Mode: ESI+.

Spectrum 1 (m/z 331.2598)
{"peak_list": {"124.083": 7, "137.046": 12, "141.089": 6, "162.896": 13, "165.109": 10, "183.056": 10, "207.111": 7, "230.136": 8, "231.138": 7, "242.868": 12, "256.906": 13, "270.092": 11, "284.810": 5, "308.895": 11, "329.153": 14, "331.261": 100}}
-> The ion is C20H36NaO2+. Another ion of the same compound would help confirm this. It comes off at 703 s.

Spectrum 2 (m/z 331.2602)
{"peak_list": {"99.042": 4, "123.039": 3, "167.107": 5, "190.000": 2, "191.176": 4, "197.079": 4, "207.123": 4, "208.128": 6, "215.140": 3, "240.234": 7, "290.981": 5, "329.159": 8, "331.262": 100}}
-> The ion is C20H36NaO2+. Another ion of the same compound would help confirm this. It comes off at 704 s.

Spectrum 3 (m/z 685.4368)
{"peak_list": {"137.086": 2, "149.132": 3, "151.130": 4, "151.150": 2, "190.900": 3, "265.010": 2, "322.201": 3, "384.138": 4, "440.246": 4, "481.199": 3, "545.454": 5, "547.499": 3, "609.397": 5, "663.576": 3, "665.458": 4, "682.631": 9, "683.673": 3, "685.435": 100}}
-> Best ion formula, uncertain: C42H63NaO4P+. Another ion of the same compound would help confirm this. It comes off at 704 s.

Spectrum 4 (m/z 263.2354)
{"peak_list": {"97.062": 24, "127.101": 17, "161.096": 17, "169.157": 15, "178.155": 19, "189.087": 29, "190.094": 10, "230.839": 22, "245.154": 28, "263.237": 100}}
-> Best ion formula, uncertain: C18H31O+. A better scan would help confirm this. It comes off at 704 s.

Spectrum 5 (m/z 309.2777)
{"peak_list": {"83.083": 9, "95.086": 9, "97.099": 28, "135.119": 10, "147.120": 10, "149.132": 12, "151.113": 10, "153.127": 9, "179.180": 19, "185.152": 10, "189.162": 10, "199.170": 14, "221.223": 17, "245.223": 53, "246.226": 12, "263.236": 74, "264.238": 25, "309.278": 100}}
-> The ion is C20H37O2+. A better scan would help confirm this. It comes off at 705 s.

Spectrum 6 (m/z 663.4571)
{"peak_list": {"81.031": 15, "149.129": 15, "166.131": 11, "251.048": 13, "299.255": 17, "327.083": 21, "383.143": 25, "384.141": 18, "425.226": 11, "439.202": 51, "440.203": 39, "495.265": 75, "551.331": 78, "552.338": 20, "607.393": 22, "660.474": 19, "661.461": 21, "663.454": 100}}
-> Best ion formula, uncertain: C42H64O4P+. Likely class: Organic phosphoric acids and derivatives. Confidence 0.87. It comes off at 705 s.
Possible structures for C42H63O4P [M+H]+ (probability): Tris(2,4-di-tert-butylphenyl)phosphate, CC(C)(C)c1ccc(OP(=O)(Oc2ccc(C(C)(C)C)cc2C(C)(C)C)Oc2ccc(C(C)(C)C)cc2C(C)(C)C)c(C(C)(C)C)c1: 0.32; other: 0.68
Peaks: 383.143 C22H24O4P+; 425.226 C26H34O3P+; 439.202 C26H32O4P+; 495.265 C30H40O4P+; 551.331 C34H48O4P+; 607.393 C38H56O4P+ (loss of C4H8); 663.454 C42H64O4P+ precursor

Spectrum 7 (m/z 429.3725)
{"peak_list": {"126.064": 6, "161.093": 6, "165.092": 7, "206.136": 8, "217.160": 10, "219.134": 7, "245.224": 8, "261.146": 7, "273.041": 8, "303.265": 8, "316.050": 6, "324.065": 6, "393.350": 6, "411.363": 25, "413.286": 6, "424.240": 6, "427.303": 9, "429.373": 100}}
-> The ion is C29H49O2+. It comes off at 707 s.

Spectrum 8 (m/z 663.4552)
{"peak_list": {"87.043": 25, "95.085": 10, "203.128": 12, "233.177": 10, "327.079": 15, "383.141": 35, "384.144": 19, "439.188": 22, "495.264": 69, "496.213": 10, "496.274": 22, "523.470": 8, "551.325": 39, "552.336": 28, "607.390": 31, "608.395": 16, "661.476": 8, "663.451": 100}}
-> [M+H]+ of C42H63O4P; best candidate, uncertain: Tris(2,4-di-tert-butylphenyl)phosphate, CC(C)(C)c1ccc(OP(=O)(Oc2ccc(C(C)(C)C)cc2C(C)(C)C)Oc2ccc(C(C)(C)C)cc2C(C)(C)C)c(C(C)(C)C)c1. Confidence 0.52. It comes off at 708 s.
Possible structures for C42H63O4P [M+H]+ (probability): Tris(2,4-di-tert-butylphenyl)phosphate, CC(C)(C)c1ccc(OP(=O)(Oc2ccc(C(C)(C)C)cc2C(C)(C)C)Oc2ccc(C(C)(C)C)cc2C(C)(C)C)c(C(C)(C)C)c1: 0.52; tris(3,4-ditert-butylphenyl) phosphate, CC(C)(C)c1ccc(OP(=O)(Oc2ccc(C(C)(C)C)c(C(C)(C)C)c2)Oc2ccc(C(C)(C)C)c(C(C)(C)C)c2)cc1C(C)(C)C: 0.07; tris(3,5-ditert-butylphenyl) phosphate, CC(C)(C)c1cc(OP(=O)(Oc2cc(C(C)(C)C)cc(C(C)(C)C)c2)Oc2cc(C(C)(C)C)cc(C(C)(C)C)c2)cc(C(C)(C)C)c1: 0.05; tris(2,5-ditert-butylphenyl) phosphate, CC(C)(C)c1ccc(C(C)(C)C)c(OP(=O)(Oc2cc(C(C)(C)C)ccc2C(C)(C)C)Oc2cc(C(C)(C)C)ccc2C(C)(C)C)c1: 0.03; tris(2,3-ditert-butylphenyl) phosphate, CC(C)(C)c1cccc(OP(=O)(Oc2cccc(C(C)(C)C)c2C(C)(C)C)Oc2cccc(C(C)(C)C)c2C(C)(C)C)c1C(C)(C)C: 0.03; other: 0.30
Peaks: 95.085 C7H11+; 383.141 C22H24O4P+; 495.264 C30H40O4P+; 551.325 C34H48O4P+; 607.390 C38H56O4P+ (loss of C4H8); 663.451 C42H64O4P+ precursor

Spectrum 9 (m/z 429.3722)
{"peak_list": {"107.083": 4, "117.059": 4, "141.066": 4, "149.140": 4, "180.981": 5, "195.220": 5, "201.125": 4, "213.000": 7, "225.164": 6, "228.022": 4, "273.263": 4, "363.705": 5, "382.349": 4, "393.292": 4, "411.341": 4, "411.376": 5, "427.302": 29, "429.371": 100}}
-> The ion is C29H49O2+. A better scan would help confirm this. It comes off at 710 s.

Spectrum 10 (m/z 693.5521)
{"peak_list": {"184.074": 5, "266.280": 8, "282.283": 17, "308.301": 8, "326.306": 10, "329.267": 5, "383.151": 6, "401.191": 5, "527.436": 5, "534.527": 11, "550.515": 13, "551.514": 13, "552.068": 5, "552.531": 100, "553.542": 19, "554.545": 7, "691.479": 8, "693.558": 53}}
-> Best ion formula, uncertain: C37H78N2O7P+. Confidence 0.58. It comes off at 712 s.
Peaks: 326.306 C20H40NO2+; 329.267 C19H37O4+; 550.515 C35H68NO3+; 551.514 C34H67N2O3+; 552.531 C35H70NO3+; 693.558 C37H78N2O7P+ precursor

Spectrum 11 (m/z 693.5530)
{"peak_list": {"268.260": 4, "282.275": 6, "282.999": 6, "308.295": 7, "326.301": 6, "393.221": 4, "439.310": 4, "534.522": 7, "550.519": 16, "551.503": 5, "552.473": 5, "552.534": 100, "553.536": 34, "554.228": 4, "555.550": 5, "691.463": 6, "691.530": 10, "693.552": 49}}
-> Best ion formula, uncertain: C37H78N2O7P+. Confidence 0.59. It comes off at 714 s.
Peaks: 308.295 C20H38NO+; 534.522 C35H68NO2+; 550.519 C35H68NO3+; 552.473 C30H67NO5P+; 552.534 C35H70NO3+; 693.552 C37H78N2O7P+ precursor

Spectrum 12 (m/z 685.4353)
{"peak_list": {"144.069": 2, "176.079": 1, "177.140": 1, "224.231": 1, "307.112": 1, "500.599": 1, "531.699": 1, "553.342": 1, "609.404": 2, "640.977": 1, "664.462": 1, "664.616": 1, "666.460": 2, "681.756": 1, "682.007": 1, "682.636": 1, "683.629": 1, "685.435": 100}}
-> The ion is C42H63NaO4P+. Another ion of the same compound would help confirm this. It comes off at 715 s.

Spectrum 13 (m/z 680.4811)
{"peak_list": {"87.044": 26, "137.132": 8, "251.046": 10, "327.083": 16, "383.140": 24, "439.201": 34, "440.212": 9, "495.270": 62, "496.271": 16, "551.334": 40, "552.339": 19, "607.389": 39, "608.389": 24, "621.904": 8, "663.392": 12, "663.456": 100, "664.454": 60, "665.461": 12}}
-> Best ion formula, uncertain: C42H67NO4P+. It comes off at 718 s.

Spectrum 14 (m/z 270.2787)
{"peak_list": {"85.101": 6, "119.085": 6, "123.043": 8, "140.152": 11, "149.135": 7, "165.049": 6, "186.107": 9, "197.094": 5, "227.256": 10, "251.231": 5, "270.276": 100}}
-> Best ion formula, uncertain: C17H36NO+. A better scan would help confirm this. It comes off at 727 s.

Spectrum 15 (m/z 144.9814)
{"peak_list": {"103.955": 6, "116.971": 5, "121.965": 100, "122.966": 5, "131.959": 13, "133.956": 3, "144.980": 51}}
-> Reads as inorganic or metal-containing ion. Confidence 0.80. It comes off at 729 s.

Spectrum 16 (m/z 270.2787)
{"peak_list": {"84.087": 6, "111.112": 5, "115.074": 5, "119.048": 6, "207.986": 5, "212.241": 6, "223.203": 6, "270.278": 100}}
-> Best ion formula, uncertain: C17H36NO+. A better scan would help confirm this. It comes off at 731 s.

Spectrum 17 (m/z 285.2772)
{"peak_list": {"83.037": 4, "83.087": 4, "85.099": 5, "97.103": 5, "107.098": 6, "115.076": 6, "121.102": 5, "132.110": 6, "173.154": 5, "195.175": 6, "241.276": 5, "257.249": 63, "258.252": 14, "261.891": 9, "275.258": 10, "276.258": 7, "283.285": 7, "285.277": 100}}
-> The ion is C18H37O2+. A better scan would help confirm this. It comes off at 733 s.

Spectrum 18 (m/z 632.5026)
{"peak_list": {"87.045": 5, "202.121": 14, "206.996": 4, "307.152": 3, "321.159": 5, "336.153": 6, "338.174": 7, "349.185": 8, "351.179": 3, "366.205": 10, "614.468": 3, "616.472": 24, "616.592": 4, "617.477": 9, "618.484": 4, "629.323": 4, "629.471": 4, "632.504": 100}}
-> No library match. Candidate ion formulas, none certain: C35H71NO6P+ 0.19. Fragments with one fitting formula: 87.045 C4H7O2+. It comes off at 734 s.

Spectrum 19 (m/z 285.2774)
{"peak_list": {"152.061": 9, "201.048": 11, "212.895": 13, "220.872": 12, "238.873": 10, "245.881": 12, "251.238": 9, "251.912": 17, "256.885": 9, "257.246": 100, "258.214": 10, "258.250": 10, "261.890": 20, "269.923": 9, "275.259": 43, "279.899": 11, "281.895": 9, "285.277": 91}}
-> Tentatively ethyl hexadecanoate, CCCCCCCCCCCCCCCC(=O)OCC or a related isomer (C18H36O2, [M+H]+). It comes off at 735 s.

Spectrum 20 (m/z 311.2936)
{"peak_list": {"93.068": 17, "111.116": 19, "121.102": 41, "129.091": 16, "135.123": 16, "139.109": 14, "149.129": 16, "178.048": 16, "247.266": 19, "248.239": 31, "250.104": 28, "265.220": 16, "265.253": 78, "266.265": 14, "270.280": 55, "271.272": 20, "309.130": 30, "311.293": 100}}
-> Tentatively the lipid FA 18:1 ethyl ester (C20H38O2, [M+H]+). Some main peaks are unassigned, so the spectrum may be mixed. It comes off at 740 s.

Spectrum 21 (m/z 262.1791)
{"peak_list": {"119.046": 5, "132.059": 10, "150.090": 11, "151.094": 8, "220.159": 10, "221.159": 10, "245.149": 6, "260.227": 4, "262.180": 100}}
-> Best ion formula, uncertain: C16H24NO2+. A better scan would help confirm this. It comes off at 740 s.

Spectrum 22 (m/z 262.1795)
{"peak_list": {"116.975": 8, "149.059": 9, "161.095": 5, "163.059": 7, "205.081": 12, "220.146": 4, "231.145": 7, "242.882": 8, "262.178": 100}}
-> Best ion formula, uncertain: C16H24NO2+. A better scan would help confirm this. It comes off at 741 s.

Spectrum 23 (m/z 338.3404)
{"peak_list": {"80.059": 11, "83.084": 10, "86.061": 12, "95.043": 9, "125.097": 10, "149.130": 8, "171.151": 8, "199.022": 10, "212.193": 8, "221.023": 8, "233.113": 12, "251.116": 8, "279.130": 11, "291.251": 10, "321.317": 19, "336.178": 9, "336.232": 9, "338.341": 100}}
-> Best ion formula, uncertain: C22H44NO+. It comes off at 741 s.

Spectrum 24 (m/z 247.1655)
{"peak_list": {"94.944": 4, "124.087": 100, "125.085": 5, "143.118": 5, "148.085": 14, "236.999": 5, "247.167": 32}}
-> Best ion formula, uncertain: C12H19N6+. A better scan would help confirm this. Confidence 0.86. It comes off at 742 s.
Peaks: 124.087 C6H10N3+; 148.085 C8H10N3+ (loss of C4H9N3); 247.167 C12H19N6+ precursor

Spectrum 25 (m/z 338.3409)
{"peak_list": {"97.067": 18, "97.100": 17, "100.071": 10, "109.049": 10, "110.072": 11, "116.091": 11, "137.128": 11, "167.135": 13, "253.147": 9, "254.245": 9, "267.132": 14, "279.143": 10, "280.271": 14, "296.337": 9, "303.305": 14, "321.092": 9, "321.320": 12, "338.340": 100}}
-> Best ion formula, uncertain: C22H44NO+. A better scan would help confirm this. It comes off at 742 s.

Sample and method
Mass spectrometer: maXis
Preparation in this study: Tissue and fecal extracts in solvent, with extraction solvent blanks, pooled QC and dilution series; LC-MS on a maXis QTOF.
Run type: pooled QC
Title: CalTech murine model autism study
